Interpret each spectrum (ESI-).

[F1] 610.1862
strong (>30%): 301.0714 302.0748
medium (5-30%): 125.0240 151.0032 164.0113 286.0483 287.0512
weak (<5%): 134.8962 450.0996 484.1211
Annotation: Ion formula C28H33O15-; adduct and structure open. What was isolated is the M+1 isotope of that ion. tR 482 s. CE 35.

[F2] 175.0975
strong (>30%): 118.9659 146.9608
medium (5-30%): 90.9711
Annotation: Reads as inorganic or metal-containing ion. (p = 0.80) The spectrum may be mixed. tR 484 s. CE 35.

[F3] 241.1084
strong (>30%): 59.0135 [C2H3O2-]
medium (5-30%): 61.9665 163.8572 197.1189 209.7717
Annotation: Ion C12H17O5-, likely [M-H]- of C12H18O5; structure open. (p = 0.79). tR 501 s. CE 35.

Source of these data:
Sample origin: Homo sapiens
Mass spectrometer: Thermo Fusion Tribrid Orbitrap
Clinical group: ulcerative colitis
Material: colon biopsy
Treatment: before FMT-AID
Sample metadata: factor: Pre-FMT; chromatography: Reversed phase; ACQUITY UPLC CSH C18 (100 x 1 mm, 1.7 um); sample source: Biopsy
Study: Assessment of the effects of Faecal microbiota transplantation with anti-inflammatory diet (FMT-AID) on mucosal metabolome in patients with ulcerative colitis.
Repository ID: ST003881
